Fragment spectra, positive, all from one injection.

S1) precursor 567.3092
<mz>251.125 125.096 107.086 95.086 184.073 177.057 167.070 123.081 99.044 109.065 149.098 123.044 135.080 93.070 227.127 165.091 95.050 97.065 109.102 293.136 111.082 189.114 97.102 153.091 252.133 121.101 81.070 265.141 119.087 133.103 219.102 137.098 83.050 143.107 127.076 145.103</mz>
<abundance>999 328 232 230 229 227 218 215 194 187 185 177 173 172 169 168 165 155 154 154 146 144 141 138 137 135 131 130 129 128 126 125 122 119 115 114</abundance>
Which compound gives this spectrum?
By mass alone: 143.107 C8H15O2+, 127.076 C7H11O2+, 109.102 C8H13+, 109.065 C7H9O+, 107.086 C8H11+, 99.044 C5H7O2+, 97.102 C7H13+, 97.065 C6H9O+, 95.086 C7H11+, 95.050 C6H7O+, 93.070 C7H9+, 83.050 C5H7O+, 81.070 C6H9+. Formula: undetermined. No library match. Elutes at 4.3 min.

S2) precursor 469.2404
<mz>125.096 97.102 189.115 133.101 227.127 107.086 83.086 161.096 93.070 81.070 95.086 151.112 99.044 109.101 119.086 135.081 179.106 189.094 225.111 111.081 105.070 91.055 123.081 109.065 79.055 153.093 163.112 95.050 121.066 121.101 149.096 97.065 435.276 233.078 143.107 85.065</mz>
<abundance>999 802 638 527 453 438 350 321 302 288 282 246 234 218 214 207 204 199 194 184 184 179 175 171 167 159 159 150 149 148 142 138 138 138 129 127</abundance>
<ion>"" "C7H13+" "" "C10H13+" "C12H19O4+" "C8H11+" "C6H11+" "C11H13O+" "C7H9+" "C6H9+" "C7H11+" "C10H15O+" "C5H7O2+" "C8H13+" "C9H11+" "" "C11H15O2+" "" "C12H17O4+" "C7H11O+" "C8H9+" "C7H7+" "" "C7H9O+" "C6H7+" "" "C11H15O+" "C6H7O+" "" "" "" "C6H9O+" "" "C11H14NaO4+" "C8H15O2+" "C5H9O+"</ion>
Identity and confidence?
Tentative composition C22H38NaO9+. Elutes at 4.3 min.

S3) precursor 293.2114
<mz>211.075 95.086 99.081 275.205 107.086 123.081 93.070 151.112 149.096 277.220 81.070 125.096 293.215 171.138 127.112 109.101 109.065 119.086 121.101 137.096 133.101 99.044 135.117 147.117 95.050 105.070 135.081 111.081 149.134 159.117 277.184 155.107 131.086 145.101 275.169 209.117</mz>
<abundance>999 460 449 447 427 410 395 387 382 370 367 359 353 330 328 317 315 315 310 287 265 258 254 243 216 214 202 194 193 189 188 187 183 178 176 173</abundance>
<ion>"" "C7H11+" "C6H11O+" "" "C8H11+" "" "C7H9+" "C10H15O+" "" "" "C6H9+" "" "" "C10H19O2+" "C8H15O+" "C8H13+" "C7H9O+" "C9H11+" "" "C9H13O+" "C10H13+" "C5H7O2+" "C10H15+" "C11H15+" "C6H7O+" "C8H9+" "" "C7H11O+" "" "C12H15+" "" "C9H15O2+" "C10H11+" "C11H13+" "" "C12H17O3+ (loss of C6H12)"</ion>
What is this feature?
The ion is C18H29O3+. Elutes at 4.3 min.

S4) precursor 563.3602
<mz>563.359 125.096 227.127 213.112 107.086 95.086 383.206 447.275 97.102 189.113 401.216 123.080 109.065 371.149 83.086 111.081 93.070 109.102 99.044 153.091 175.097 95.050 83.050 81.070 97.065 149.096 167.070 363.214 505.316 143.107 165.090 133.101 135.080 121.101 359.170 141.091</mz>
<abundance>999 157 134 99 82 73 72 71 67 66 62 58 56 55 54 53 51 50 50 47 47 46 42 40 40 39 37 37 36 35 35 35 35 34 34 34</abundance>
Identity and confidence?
By mass alone: 143.107 C8H15O2+, 141.091 C8H13O2+, 133.101 C10H13+, 111.081 C7H11O+, 109.102 C8H13+, 109.065 C7H9O+, 107.086 C8H11+, 99.044 C5H7O2+, 97.102 C7H13+, 97.065 C6H9O+, 95.086 C7H11+, 95.050 C6H7O+, 93.070 C7H9+, 83.086 C6H11+, 83.050 C5H7O+, 81.070 C6H9+. Formula: undetermined. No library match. Elutes at 4.3 min.

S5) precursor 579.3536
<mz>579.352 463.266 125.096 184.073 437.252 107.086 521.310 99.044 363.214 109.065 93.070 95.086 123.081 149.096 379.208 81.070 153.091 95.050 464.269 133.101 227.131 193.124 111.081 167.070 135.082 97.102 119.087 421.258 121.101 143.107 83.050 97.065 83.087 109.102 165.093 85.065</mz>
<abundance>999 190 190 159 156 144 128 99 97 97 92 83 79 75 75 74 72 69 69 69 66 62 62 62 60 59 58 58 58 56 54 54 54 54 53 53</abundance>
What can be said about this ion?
By mass alone: 143.107 C8H15O2+, 133.101 C10H13+, 111.081 C7H11O+, 109.102 C8H13+, 109.065 C7H9O+, 107.086 C8H11+, 99.044 C5H7O2+, 97.102 C7H13+, 97.065 C6H9O+, 95.086 C7H11+, 95.050 C6H7O+, 93.070 C7H9+, 85.065 C5H9O+, 83.050 C5H7O+, 81.070 C6H9+. Formula: undetermined. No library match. Elutes at 4.3 min.

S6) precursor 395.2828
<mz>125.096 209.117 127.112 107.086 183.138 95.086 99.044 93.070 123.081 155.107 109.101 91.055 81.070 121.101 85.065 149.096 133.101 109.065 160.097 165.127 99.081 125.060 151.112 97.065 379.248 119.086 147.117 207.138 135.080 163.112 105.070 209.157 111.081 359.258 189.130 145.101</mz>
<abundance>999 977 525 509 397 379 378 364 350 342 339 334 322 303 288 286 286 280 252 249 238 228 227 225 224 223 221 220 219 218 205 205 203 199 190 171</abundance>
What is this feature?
By mass alone: 165.127 C11H17O+, 163.112 C11H15O+, 160.097 C7H14NO3+, 155.107 C9H15O2+, 151.112 C10H15O+, 147.117 C11H15+, 145.101 C11H13+, 133.101 C10H13+, 127.112 C8H15O+, 125.060 C7H9O2+, 119.086 C9H11+, 111.081 C7H11O+, 109.101 C8H13+, 109.065 C7H9O+, 107.086 C8H11+, 105.070 C8H9+, 99.081 C6H11O+, 99.044 C5H7O2+, 97.065 C6H9O+, 95.086 C7H11+, 93.070 C7H9+, 91.055 C7H7+, 85.065 C5H9O+, 81.070 C6H9+. Ranked ion formulas (unconfirmed): C20H43O5S+ 0.09. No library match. Elutes at 4.3 min.

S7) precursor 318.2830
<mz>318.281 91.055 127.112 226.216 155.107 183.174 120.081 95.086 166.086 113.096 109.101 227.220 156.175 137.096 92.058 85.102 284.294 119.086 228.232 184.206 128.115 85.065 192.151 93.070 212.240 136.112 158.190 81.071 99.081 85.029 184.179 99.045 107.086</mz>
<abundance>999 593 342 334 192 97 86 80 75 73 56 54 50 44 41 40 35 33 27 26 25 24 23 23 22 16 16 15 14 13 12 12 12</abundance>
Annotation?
By mass alone: 156.175 C10H22N+, 113.096 C7H13O+, 109.101 C8H13+, 95.086 C7H11+, 91.055 C7H7+, 85.102 C6H13+. Formula: undetermined. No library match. Elutes at 4.3 min.

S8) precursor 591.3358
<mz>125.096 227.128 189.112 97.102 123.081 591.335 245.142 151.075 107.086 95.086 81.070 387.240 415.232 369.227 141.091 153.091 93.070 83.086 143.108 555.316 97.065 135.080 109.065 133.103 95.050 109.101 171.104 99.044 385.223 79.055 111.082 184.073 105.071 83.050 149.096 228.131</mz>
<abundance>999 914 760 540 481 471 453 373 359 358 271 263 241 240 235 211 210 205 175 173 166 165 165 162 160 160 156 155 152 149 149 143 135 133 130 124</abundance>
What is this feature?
Precursor loses 2 H2O to 555.316. Ranked ion formulas (unconfirmed): C29H51O12+ 0.85. Top candidate: [M+H]+ of C29H50O12. Under C29H51O12+: fragments: 555.316 C29H47O10+, 415.232 C21H35O8+, 385.223 C20H33O7+, 369.227 C20H33O6+, 227.128 C12H19O4+, 189.112 C9H17O4+, 153.091 C9H13O2+, 151.075 C9H11O2+, 141.091 C8H13O2+, 109.101 C8H13+, 109.065 C7H9O+, 107.086 C8H11+, 99.044 C5H7O2+, 97.102 C7H13+, 97.065 C6H9O+, 95.086 C7H11+, 95.050 C6H7O+, 93.070 C7H9+, 83.086 C6H11+, 83.050 C5H7O+, 81.070 C6H9+, 79.055 C6H7+. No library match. Elutes at 4.3 min.

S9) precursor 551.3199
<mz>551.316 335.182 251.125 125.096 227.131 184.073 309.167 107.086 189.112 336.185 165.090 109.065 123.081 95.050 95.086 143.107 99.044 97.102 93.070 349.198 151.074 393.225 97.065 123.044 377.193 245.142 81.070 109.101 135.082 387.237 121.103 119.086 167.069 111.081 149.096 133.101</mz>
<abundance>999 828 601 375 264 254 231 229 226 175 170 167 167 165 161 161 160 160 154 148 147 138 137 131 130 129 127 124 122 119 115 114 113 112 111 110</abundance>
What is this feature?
By mass alone: 143.107 C8H15O2+, 133.101 C10H13+, 119.086 C9H11+, 111.081 C7H11O+, 109.101 C8H13+, 109.065 C7H9O+, 107.086 C8H11+, 99.044 C5H7O2+, 97.102 C7H13+, 97.065 C6H9O+, 95.086 C7H11+, 95.050 C6H7O+, 93.070 C7H9+, 81.070 C6H9+. Formula: undetermined. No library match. Elutes at 4.3 min.

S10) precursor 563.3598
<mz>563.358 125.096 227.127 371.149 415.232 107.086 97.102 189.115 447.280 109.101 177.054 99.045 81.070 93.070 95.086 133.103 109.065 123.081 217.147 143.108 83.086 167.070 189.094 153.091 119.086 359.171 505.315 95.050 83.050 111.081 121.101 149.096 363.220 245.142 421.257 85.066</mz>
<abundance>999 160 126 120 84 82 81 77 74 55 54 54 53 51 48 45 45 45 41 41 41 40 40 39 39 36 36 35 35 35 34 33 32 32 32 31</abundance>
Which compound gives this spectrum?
By mass alone: 119.086 C9H11+, 111.081 C7H11O+, 109.101 C8H13+, 109.065 C7H9O+, 107.086 C8H11+, 99.045 C5H7O2+, 97.102 C7H13+, 95.086 C7H11+, 95.050 C6H7O+, 93.070 C7H9+, 83.086 C6H11+, 83.050 C5H7O+, 81.070 C6H9+. Formula: undetermined. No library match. Elutes at 4.4 min.

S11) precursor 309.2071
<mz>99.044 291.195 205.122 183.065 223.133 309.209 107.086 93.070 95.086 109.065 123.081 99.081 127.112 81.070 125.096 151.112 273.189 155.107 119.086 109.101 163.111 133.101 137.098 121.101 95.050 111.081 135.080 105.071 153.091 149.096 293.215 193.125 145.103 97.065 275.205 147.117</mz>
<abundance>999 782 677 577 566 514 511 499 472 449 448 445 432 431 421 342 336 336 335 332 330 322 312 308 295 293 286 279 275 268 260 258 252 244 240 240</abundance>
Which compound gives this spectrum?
By mass alone: 155.107 C9H15O2+, 151.112 C10H15O+, 147.117 C11H15+, 133.101 C10H13+, 127.112 C8H15O+, 119.086 C9H11+, 111.081 C7H11O+, 109.101 C8H13+, 109.065 C7H9O+, 107.086 C8H11+, 99.081 C6H11O+, 99.044 C5H7O2+, 97.065 C6H9O+, 95.086 C7H11+, 95.050 C6H7O+, 93.070 C7H9+, 81.070 C6H9+. Formula: undetermined. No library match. Elutes at 4.4 min.

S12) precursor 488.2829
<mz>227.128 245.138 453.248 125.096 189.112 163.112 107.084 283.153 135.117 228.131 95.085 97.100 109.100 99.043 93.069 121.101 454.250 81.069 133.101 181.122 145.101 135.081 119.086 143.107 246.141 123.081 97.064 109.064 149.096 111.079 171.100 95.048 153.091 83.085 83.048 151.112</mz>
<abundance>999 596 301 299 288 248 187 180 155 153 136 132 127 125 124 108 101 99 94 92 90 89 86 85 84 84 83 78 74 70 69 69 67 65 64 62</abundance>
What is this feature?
Precursor loses H2O + NH3 to 453.248. By mass alone: 163.112 C11H15O+, 151.112 C10H15O+, 145.101 C11H13+, 143.107 C8H15O2+, 135.117 C10H15+, 133.101 C10H13+, 119.086 C9H11+. Formula: undetermined. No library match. Elutes at 4.4 min.

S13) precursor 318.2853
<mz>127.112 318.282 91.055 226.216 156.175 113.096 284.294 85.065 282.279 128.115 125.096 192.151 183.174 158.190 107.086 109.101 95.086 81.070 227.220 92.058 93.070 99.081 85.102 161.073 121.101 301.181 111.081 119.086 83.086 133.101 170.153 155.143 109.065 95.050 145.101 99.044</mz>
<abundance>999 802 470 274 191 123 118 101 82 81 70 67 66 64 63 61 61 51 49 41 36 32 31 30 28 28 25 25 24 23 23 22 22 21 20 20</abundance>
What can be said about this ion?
By mass alone: 113.096 C7H13O+, 109.101 C8H13+, 107.086 C8H11+, 95.086 C7H11+, 91.055 C7H7+, 85.065 C5H9O+, 81.070 C6H9+. Formula: undetermined. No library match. Elutes at 4.4 min.

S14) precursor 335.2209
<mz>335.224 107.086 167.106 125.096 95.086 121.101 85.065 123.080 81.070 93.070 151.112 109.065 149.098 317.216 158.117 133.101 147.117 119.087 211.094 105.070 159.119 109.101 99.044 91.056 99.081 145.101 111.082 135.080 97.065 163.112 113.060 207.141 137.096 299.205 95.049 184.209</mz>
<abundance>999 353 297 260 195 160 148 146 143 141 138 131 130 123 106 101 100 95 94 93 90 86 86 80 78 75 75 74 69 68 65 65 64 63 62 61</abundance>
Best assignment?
By mass alone: 163.112 C11H15O+, 158.117 C8H16NO2+, 151.112 C10H15O+, 147.117 C11H15+, 145.101 C11H13+, 137.096 C9H13O+, 133.101 C10H13+, 113.060 C6H9O2+, 109.101 C8H13+, 109.065 C7H9O+, 107.086 C8H11+, 105.070 C8H9+, 99.081 C6H11O+, 99.044 C5H7O2+, 97.065 C6H9O+, 95.086 C7H11+, 95.049 C6H7O+, 93.070 C7H9+, 85.065 C5H9O+, 81.070 C6H9+. Formula: undetermined. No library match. Elutes at 4.4 min.

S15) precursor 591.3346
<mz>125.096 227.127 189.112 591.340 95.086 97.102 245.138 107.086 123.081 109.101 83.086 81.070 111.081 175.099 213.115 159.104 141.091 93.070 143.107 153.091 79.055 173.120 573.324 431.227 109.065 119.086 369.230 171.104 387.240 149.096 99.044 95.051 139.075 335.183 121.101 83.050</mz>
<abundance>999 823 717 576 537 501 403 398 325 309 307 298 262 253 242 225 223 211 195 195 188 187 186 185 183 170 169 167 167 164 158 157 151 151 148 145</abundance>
<ion>"" "C12H19O4+" "C9H17O4+" "precursor" "C7H11+" "C7H13+" "C12H21O5+" "C8H11+" "" "C8H13+" "C6H11+" "C6H9+" "C7H11O+" "" "" "" "C8H13O2+" "C7H9+" "C8H15O2+" "C9H13O2+" "C6H7+" "" "" "C21H35O9+" "C7H9O+" "C9H11+" "" "" "" "" "C5H7O2+" "" "C8H11O2+" "" "" "C5H7O+"</ion>
Best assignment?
Tentative composition C29H51O12+. Another ion of the same compound would help confirm this. Elutes at 4.4 min.

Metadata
Listed for the study as a whole: Homo sapiens, environmental samples
Mass spectrometer: Orbitrap (Q-Exactive)
Study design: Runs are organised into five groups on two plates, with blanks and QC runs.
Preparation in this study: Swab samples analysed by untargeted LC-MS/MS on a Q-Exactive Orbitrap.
Material: swab
